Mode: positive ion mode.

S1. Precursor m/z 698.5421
311.294 (rel. int. 999) <C20H39O2+>
312.297 (rel. int. 246)
89.060 (rel. int. 155) <C4H9O2+>
133.086 (rel. int. 98)
283.263 (rel. int. 38)
177.112 (rel. int. 28)
281.247 (rel. int. 28)
87.045 (rel. int. 23)
95.086 (rel. int. 22)
Call: Likely CCCCCCCCCCCCCCCCCC(=O)OCCOCCOCCOCCOCCOCCOCCOCCOCCO or a close isomer (C36H72O11, [M+NH4]+). Likely class: Fatty Acyls. Estimated probability 0.73. tR 6.4 min.
Structure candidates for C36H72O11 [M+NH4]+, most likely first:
0.73 CCCCCCCCCCCCCCCCCC(=O)OCCOCCOCCOCCOCCOCCOCCOCCOCCO
0.27 none of these

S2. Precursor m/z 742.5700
311.294 (rel. int. 999) <C20H39O2+>
312.297 (rel. int. 242)
89.060 (rel. int. 211) <C4H9O2+>
101.060 (rel. int. 201) <C5H9O2+>
133.086 (rel. int. 116)
117.091 (rel. int. 44) <C6H13O2+>
95.087 (rel. int. 39)
81.070 (rel. int. 34)
177.112 (rel. int. 33)
281.247 (rel. int. 33)
87.045 (rel. int. 32)
109.103 (rel. int. 28)
427.429 (rel. int. 26)
307.263 (rel. int. 25)
83.087 (rel. int. 24)
121.103 (rel. int. 22)
283.268 (rel. int. 22)
Call: [M+NH4]+ of C38H76O12; a weak lead is CCCCCCCCCCCCCCCCCC(=O)OCCOCCOCCOCCOCCOCCOCCOCCOCCOCCO or something close to it. Likely class: Fatty Acyls. Estimated probability 0.66. tR 6.4 min.
Structure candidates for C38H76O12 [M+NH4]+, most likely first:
0.66 CCCCCCCCCCCCCCCCCC(=O)OCCOCCOCCOCCOCCOCCOCCOCCOCCOCCO
0.34 none of these

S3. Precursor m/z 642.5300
573.487 (rel. int. 999)
81.070 (rel. int. 694) <C6H9+>
95.086 (rel. int. 679) <C7H11+>
311.258 (rel. int. 572) <C19H35O3+>
109.101 (rel. int. 563) <C8H13+>
574.490 (rel. int. 490)
83.086 (rel. int. 324) <C6H11+>
97.102 (rel. int. 310) <C7H13+>
121.101 (rel. int. 304)
353.268 (rel. int. 267) <C21H37O4+>
313.274 (rel. int. 265) <C19H37O3+>
123.117 (rel. int. 261) <C9H15+>
135.119 (rel. int. 259)
465.357 (rel. int. 249)
325.237 (rel. int. 246) <C19H33O4+>
93.071 (rel. int. 235)
89.060 (rel. int. 219)
337.273 (rel. int. 213) <C21H37O3+>
107.086 (rel. int. 213) <C8H11+>
149.134 (rel. int. 167)
312.261 (rel. int. 163)
79.055 (rel. int. 154) <C6H7+>
133.101 (rel. int. 151)
119.087 (rel. int. 146)
133.086 (rel. int. 145)
255.232 (rel. int. 135) <C16H31O2+>
85.102 (rel. int. 129) <C6H13+>
91.055 (rel. int. 128) <C7H7+>
Call: Best ion formula, uncertain: C37H72NO7+. Estimated probability 0.56. tR 6.4 min.

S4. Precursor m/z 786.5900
311.294 (rel. int. 999) <C20H39O2+>
312.297 (rel. int. 170)
89.060 (rel. int. 165) <C4H9O2+>
133.086 (rel. int. 93)
283.263 (rel. int. 64) <C18H35O2+>
87.045 (rel. int. 33)
117.093 (rel. int. 33)
177.115 (rel. int. 24)
95.086 (rel. int. 22)
Call: [M+NH4]+ of C40H80O13; a weak lead is CCCCCCCCCCCCCCCCCC(=O)OCCOCCOCCOCCOCCOCCOCCOCCOCCOCCOCCO or something close to it. Likely class: Fatty Acyls. Estimated probability 0.68. tR 6.4 min.
Structure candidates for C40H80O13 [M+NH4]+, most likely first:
0.68 CCCCCCCCCCCCCCCCCC(=O)OCCOCCOCCOCCOCCOCCOCCOCCOCCOCCOCCO
0.32 none of these

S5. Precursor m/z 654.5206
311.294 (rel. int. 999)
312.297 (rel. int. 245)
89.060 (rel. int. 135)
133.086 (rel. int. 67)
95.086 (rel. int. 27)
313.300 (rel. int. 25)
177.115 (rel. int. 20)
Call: Candidate ion formulas, none certain: C38H73NO5P+ (65% of fragment height). By mass alone: 89.060 C4H9O2+. tR 6.4 min.

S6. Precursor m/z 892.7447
283.263 (rel. int. 999) <C18H35O2+>
311.294 (rel. int. 952) <C20H39O2+>
312.297 (rel. int. 211)
284.266 (rel. int. 195)
892.743 (rel. int. 36) <C50H102NO11+ precursor>
Call: Likely CCCCCCCCCCCCCCCCCC(=O)OCCOCCOCCOCCOCCOCCOCCOCCOC(=O)CCCCCCCCCCCCCCC or a close isomer (C50H98O11, [M+NH4]+). Likely class: Glycerolipids. Estimated probability 0.75. tR 6.4 min.
Structure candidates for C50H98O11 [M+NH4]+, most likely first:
0.75 CCCCCCCCCCCCCCCCCC(=O)OCCOCCOCCOCCOCCOCCOCCOCCOC(=O)CCCCCCCCCCCCCCC
0.25 none of these

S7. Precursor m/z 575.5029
575.503 (rel. int. 999) <C37H67O4+ precursor>
95.086 (rel. int. 768) <C7H11+>
81.070 (rel. int. 699) <C6H9+>
83.086 (rel. int. 410) <C6H11+>
109.101 (rel. int. 377) <C8H13+>
121.101 (rel. int. 296)
97.102 (rel. int. 269) <C7H13+>
135.117 (rel. int. 239) <C10H15+>
93.070 (rel. int. 228) <C7H9+>
123.117 (rel. int. 167) <C9H15+>
79.055 (rel. int. 159) <C6H7+>
107.086 (rel. int. 156) <C8H11+>
85.102 (rel. int. 147) <C6H13+>
149.132 (rel. int. 111) <C11H17+>
137.132 (rel. int. 93) <C10H17+>
111.117 (rel. int. 81) <C8H15+>
265.252 (rel. int. 67) <C18H33O+>
91.055 (rel. int. 59) <C7H7+>
447.347 (rel. int. 54) <C28H47O4+>
237.222 (rel. int. 52) <C16H29O+>
82.074 (rel. int. 51)
96.089 (rel. int. 51)
239.237 (rel. int. 48) <C16H31O+>
163.148 (rel. int. 46) <C12H19+>
263.236 (rel. int. 43) <C18H31O+>
151.148 (rel. int. 43) <C11H19+>
133.101 (rel. int. 42)
99.081 (rel. int. 41) <C6H11O+>
Call: Best ion formula, uncertain: C37H67O4+. The call may need more than this one scan. Estimated probability 0.57. tR 6.4 min.

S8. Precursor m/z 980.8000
311.294 (rel. int. 999) <C20H39O2+>
283.263 (rel. int. 916) <C18H35O2+>
312.297 (rel. int. 243)
284.266 (rel. int. 181)
95.086 (rel. int. 87) <C7H11+>
89.060 (rel. int. 80)
309.278 (rel. int. 79) <C20H37O2+>
133.086 (rel. int. 62)
81.070 (rel. int. 57) <C6H9+>
121.101 (rel. int. 48)
87.044 (rel. int. 46) <C4H7O2+>
980.807 (rel. int. 45) <C54H110NO13+ precursor>
109.101 (rel. int. 41) <C8H13+>
93.070 (rel. int. 32)
97.101 (rel. int. 32)
83.086 (rel. int. 28)
85.102 (rel. int. 27)
325.274 (rel. int. 27)
307.263 (rel. int. 26)
107.086 (rel. int. 26)
117.091 (rel. int. 25)
310.282 (rel. int. 24)
Call: [M+NH4]+ of C54H106O13; a weak lead is CCCCCCCCCCCCCCCCCC(=O)OCCOCCOCCOCCOCCOCCOCCOCCOCCOCCOC(=O)CCCCCCCCCCCCCCC or something close to it. Likely class: Glycerolipids. Estimated probability 0.59. tR 6.4 min.
Structure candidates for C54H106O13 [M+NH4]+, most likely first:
0.59 CCCCCCCCCCCCCCCCCC(=O)OCCOCCOCCOCCOCCOCCOCCOCCOCCOCCOC(=O)CCCCCCCCCCCCCCC
0.41 none of these

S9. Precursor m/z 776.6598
283.263 (rel. int. 999) <C18H35O2+>
284.266 (rel. int. 201)
255.231 (rel. int. 181) <C16H31O2+>
311.294 (rel. int. 169) <C20H39O2+>
312.297 (rel. int. 37)
256.235 (rel. int. 32)
Call: Best ion formula, uncertain: C44H90NO9+. Estimated probability 0.66. tR 6.4 min.
Structure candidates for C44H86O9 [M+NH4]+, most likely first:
0.45 CCCCCCCCCCCCCCCC(=O)OCCOCCOCCOCCOCCOCCOC(=O)CCCCCCCCCCCCCCC
0.55 none of these

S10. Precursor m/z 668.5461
81.070 (rel. int. 999) <C6H9+>
95.086 (rel. int. 984) <C7H11+>
337.273 (rel. int. 815) <C21H37O3+>
109.101 (rel. int. 674) <C8H13+>
283.263 (rel. int. 596) <C18H35O2+>
599.503 (rel. int. 517)
339.289 (rel. int. 460) <C21H39O3+>
93.070 (rel. int. 421) <C7H9+>
121.101 (rel. int. 394)
83.086 (rel. int. 369) <C6H11+>
617.514 (rel. int. 355)
600.507 (rel. int. 324)
491.372 (rel. int. 318)
107.086 (rel. int. 287) <C8H11+>
135.117 (rel. int. 268) <C10H15+>
97.102 (rel. int. 249) <C7H13+>
119.086 (rel. int. 244) <C9H11+>
79.055 (rel. int. 235) <C6H7+>
123.117 (rel. int. 227) <C9H15+>
149.134 (rel. int. 219)
91.055 (rel. int. 203) <C7H7+>
311.294 (rel. int. 193) <C20H39O2+>
133.101 (rel. int. 183)
618.517 (rel. int. 181)
338.277 (rel. int. 169)
261.221 (rel. int. 158) <C18H29O+>
161.132 (rel. int. 154) <C12H17+>
147.117 (rel. int. 150) <C11H15+>
Call: Best ion formula, uncertain: C39H74NO7+. tR 6.5 min.

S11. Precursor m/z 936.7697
283.263 (rel. int. 999) <C18H35O2+>
311.294 (rel. int. 961) <C20H39O2+>
312.297 (rel. int. 213)
284.266 (rel. int. 197)
936.771 (rel. int. 48) <C52H106NO12+ precursor>
95.086 (rel. int. 25)
Call: Likely CCCCCCCCCCCCCCCCCC(=O)OCCOCCOCCOCCOCCOCCOCCOCCOCCOC(=O)CCCCCCCCCCCCCCC or a close isomer (C52H102O12, [M+NH4]+). Likely class: Glycerolipids. Estimated probability 0.75. tR 6.5 min.
Structure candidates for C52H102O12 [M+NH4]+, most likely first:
0.75 CCCCCCCCCCCCCCCCCC(=O)OCCOCCOCCOCCOCCOCCOCCOCCOCCOC(=O)CCCCCCCCCCCCCCC
0.25 none of these

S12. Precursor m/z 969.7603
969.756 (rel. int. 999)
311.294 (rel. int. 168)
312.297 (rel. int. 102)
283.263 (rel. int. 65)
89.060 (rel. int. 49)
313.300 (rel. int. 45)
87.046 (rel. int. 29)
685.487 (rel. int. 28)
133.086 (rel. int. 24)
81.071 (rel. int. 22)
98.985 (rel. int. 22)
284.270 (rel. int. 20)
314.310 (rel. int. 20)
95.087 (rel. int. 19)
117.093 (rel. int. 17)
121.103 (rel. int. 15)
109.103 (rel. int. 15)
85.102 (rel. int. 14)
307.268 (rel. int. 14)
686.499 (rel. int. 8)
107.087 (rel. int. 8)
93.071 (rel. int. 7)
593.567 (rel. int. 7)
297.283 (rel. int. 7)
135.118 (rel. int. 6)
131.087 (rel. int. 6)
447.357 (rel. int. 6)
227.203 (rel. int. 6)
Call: By mass alone: 89.060 C4H9O2+. tR 6.5 min.

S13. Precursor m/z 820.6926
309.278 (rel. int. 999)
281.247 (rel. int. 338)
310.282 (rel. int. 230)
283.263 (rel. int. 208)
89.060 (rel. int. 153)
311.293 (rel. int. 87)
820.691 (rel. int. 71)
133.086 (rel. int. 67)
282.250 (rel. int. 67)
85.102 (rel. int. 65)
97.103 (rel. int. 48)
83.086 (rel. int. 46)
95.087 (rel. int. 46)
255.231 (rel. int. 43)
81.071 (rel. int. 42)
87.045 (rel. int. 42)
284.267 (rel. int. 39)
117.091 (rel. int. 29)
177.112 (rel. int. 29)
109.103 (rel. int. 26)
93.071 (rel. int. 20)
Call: By mass alone: 89.060 C4H9O2+, 85.102 C6H13+. tR 6.5 min.

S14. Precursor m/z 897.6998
897.699 (rel. int. 999) <C50H98NaO11+ precursor>
312.297 (rel. int. 22)
284.266 (rel. int. 17)
311.294 (rel. int. 17) <C20H39O2+>
641.460 (rel. int. 16) <C34H66NaO9+>
613.429 (rel. int. 15) <C32H62NaO9+>
283.263 (rel. int. 15) <C18H35O2+>
313.301 (rel. int. 14)
285.269 (rel. int. 11)
173.153 (rel. int. 9) <C10H21O2+>
89.060 (rel. int. 8)
307.264 (rel. int. 8) <C20H35O2+>
117.093 (rel. int. 8)
98.985 (rel. int. 8)
81.070 (rel. int. 6) <C6H9+>
642.462 (rel. int. 6)
87.045 (rel. int. 6)
614.428 (rel. int. 6)
314.303 (rel. int. 6)
115.112 (rel. int. 6) <C7H15O+>
95.086 (rel. int. 5) <C7H11+>
286.272 (rel. int. 5)
133.086 (rel. int. 5)
Call: Best ion formula, uncertain: C50H98NaO11+. Estimated probability 0.58. tR 6.5 min.

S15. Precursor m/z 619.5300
601.518 (rel. int. 999) <C39H69O4+>
81.070 (rel. int. 854) <C6H9+>
95.086 (rel. int. 774) <C7H11+>
602.522 (rel. int. 548)
109.101 (rel. int. 475) <C8H13+>
83.086 (rel. int. 384) <C6H11+>
121.101 (rel. int. 360)
135.117 (rel. int. 295) <C10H15+>
619.528 (rel. int. 291) <C39H71O5+ precursor>
93.070 (rel. int. 290) <C7H9+>
97.102 (rel. int. 287) <C7H13+>
123.117 (rel. int. 243) <C9H15+>
339.289 (rel. int. 222) <C21H39O3+>
107.087 (rel. int. 194)
527.482 (rel. int. 193) <C36H63O2+>
119.086 (rel. int. 179) <C9H11+>
133.101 (rel. int. 168)
147.117 (rel. int. 148) <C11H15+>
337.274 (rel. int. 147) <C21H37O3+>
79.055 (rel. int. 140) <C6H7+>
149.134 (rel. int. 120)
111.117 (rel. int. 118) <C8H15+>
91.055 (rel. int. 111) <C7H7+>
200.237 (rel. int. 111)
528.487 (rel. int. 111)
105.070 (rel. int. 109) <C8H9+>
603.526 (rel. int. 105)
145.103 (rel. int. 101)
Call: Likely formula C39H70O5 ([M+H]+, ion C39H71O5+). Estimated probability 0.79. tR 6.5 min.

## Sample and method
Sample origin: Homo sapiens
Instrument: Q Exactive
Preparation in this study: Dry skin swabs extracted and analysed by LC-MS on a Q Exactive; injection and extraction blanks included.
Clinical group: post rupture
Material: skin swab, left hip (dry swab)
Time: 12 days since placement
Study: Swabs from Forensics Body Decomposition Project
